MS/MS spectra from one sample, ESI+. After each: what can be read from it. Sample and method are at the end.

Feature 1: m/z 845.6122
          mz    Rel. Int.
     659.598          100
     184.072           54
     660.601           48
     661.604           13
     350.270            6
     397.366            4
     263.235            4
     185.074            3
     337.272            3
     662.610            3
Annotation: Probably PS 40:2, C46H86NO10P, as [M+H]+. The selected precursor is its M+1 isotope peak. Estimated probability 0.78. RT 563 s.

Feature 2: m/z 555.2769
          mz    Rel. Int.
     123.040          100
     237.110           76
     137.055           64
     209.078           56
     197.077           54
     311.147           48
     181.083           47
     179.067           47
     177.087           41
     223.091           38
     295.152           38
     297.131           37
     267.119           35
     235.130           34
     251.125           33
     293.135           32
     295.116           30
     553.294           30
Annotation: Tentative formulas, best first: C26H44NaO11+ (score 0.11, explains 96%). RT 624 s.

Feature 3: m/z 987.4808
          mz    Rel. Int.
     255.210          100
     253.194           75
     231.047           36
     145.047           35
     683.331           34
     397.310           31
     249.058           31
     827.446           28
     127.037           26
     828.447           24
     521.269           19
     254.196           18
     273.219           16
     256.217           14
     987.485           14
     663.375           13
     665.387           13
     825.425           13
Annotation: Neutral losses: C6H10O5 to 825.425, C12H20O10 to 663.375. RT 288 s.

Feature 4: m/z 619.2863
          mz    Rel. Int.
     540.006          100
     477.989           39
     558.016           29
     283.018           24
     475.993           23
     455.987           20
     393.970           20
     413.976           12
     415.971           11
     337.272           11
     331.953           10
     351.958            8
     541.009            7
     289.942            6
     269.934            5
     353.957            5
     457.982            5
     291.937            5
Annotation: Composition C27H49NaO12P+; not identified further. A better scan would help confirm this. Some main peaks are unassigned, so the spectrum may be mixed. RT 388 s.

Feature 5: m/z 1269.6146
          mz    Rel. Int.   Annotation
     205.069          100   C8H13O6+
     273.219           48   C19H29O+
     417.335           34  C27H45O3+
     255.210           31    C19H27+
     187.059           29   C8H11O5+
     579.393           25
     435.274           22  C25H39O6+
     367.124           21
     145.049           15    C6H9O4+
    1269.605           13  precursor
     127.037           13    C6H7O3+
     741.441           11
     418.337           10
     274.223            9
     580.398            8
     169.049            7    C8H9O4+
     206.072            6
    1267.605            6
Annotation: Best ion formula, uncertain: C59H97O29+. Estimated probability 0.63. RT 286 s.
Possible structures for C59H96O29 [M+H]+ (probability): CC(=O)OCC1OC(OC2C(CO)OC(OC3CCC4(C)C(CCC5C4CCC4(C)C5CC5OC(CCC(C)COC6OC(CO)C(O)C(O)C6O)=C(C)C54)C3)C(O)C2O)C(OC2OC(CO)C(O)C(O)C2O)C(OC2OC(CO)C(O)C(O)C2O)C1O, p=0.16; not listed, p=0.84

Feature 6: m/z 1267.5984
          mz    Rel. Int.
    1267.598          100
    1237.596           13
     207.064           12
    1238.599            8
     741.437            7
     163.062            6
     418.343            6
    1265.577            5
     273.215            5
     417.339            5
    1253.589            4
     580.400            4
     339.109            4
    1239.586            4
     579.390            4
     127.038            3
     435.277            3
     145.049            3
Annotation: Best ion formula, uncertain: C59H95O29+. A better scan would help confirm this. RT 276 s.

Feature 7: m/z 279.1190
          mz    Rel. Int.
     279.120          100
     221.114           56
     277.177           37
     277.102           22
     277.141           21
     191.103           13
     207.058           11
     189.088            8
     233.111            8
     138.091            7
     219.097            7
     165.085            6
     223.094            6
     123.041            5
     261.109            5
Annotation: Neutral losses: CH2O2 to 233.111, C2H4O2 to 219.097. RT 755 s.

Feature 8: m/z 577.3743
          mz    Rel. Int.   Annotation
     271.204          100   C19H27O+
     415.322           20
     161.129           19    C12H17+
     272.209           19
      97.065            8     C6H9O+
     115.072            8   C6H11O2+
     137.055            7
     123.039            7
     251.122            7
     273.216            6   C19H29O+
     281.135            6  C15H21O5+
     167.106            5  C10H15O2+
     181.082            5  C10H13O3+
     179.106            5  C11H15O2+
     133.106            5
     253.192            5    C19H25+
     179.065            4
     113.058            4    C6H9O2+
Annotation: Best ion formula, uncertain: C33H53O8+. A better scan would help confirm this. Estimated probability 0.75. RT 345 s.

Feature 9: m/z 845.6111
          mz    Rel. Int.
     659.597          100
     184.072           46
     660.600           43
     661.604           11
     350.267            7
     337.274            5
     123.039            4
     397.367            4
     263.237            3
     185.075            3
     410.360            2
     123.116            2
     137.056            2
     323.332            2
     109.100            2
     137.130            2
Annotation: Probably PS 40:2, C46H86NO10P, as [M+H]+. The selected precursor is its M+1 isotope peak. Estimated probability 0.80. RT 535 s.

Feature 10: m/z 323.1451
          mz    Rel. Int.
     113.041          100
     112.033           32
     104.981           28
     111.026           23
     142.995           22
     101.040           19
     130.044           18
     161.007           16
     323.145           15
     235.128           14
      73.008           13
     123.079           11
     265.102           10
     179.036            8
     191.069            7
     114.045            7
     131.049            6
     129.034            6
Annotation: By mass alone: 142.995 C5H3O5+. Tentative formulas, best first: C13H27N2O3S2+ (score 0.12, explains 90%). RT 323 s.

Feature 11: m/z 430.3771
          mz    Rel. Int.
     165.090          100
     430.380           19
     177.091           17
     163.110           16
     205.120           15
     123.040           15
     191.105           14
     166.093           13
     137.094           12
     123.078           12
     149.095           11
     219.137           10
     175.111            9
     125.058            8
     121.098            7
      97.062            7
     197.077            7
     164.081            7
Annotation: Tentative formulas, best first: C27H48N3O+ (score 0.15, explains 78%). RT 660 s.

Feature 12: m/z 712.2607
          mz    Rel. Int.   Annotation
     177.053          100   C10H9O3+
     207.064           75  C11H11O4+
     344.149           30
     175.037           13   C10H7O3+
     178.057           12
     345.151           11
     208.069            7
     123.040            6
     351.107            6
     145.026            4    C9H5O2+
     147.042            4    C9H7O2+
     283.113            4  C14H19O6+
     397.174            4  C27H25O3+
     237.108            4
     369.117            4
     271.110            3
     367.172            3
     197.075            3
Annotation: Best ion formula, uncertain: C36H42NO14+. Estimated probability 0.65. RT 290 s.

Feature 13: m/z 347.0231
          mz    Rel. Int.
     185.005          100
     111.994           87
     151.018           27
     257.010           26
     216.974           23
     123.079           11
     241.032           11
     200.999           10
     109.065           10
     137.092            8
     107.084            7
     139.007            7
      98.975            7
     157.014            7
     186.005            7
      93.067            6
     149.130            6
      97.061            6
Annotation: Tentative formulas, best first: C9H13N2NaO9P+ (score 0.28, explains 93%). RT 312 s.

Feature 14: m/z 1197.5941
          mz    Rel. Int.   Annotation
     273.220          100   C19H29O+
     417.336           56  C27H45O3+
     163.059           46   C6H11O5+
     255.209           38    C19H27+
     579.388           37
     145.048           30    C6H9O4+
     295.100           26  C11H19O9+
    1197.594           25
     435.273           23  C25H39O6+
     325.112           22 C12H21O10+
     418.340           20
     274.224           16
     580.390           12
     399.325           11  C27H43O2+
     741.444            9 C43H65O10+
     167.106            9  C10H15O2+
     259.079            9  C11H15O7+
     133.048            8    C5H9O4+
Annotation: [M+H]+ of C56H92O27; a weak lead is CC1CCC2(OC1)OC1CC3C4CCC5CC(OC6OC(CO)C(OC7OC(CO)C(O)C(OC8OC(CO)C(O)C(OC9OCC(O)C(O)C9O)C8O)C7OC7OC(CO)C(O)C(O)C7O)C(O)C6O)CCC5(C)C4CCC3(C)C1C2C or something close to it. Estimated probability 0.52. RT 276 s.

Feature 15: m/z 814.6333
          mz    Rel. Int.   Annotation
     184.072          100
     673.614           68
     674.617           36
     675.618           11
     814.637           10
     123.041           10
     209.075            8
     185.076            7
     137.056            6    C8H9O2+
     197.076            6
     295.151            4  C16H23O5+
     237.109            4
     181.081            4
     341.158            4
     311.148            4
     193.083            4
     211.093            4
     471.226            3
Annotation: Best ion formula, uncertain: C46H89NO8P+. Likely class: Glycerophospholipids. Estimated probability 0.89. RT 627 s.

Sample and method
Source given for the study: food metagenome
MS platform: maXis
Preparation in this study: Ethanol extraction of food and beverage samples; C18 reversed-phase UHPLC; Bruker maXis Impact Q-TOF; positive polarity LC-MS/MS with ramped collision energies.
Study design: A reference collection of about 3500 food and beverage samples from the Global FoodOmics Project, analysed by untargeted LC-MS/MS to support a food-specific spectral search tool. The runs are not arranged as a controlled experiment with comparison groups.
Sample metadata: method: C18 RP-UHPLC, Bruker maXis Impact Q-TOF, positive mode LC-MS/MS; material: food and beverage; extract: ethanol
Study: Global Foodomics dataset 3500
Accession: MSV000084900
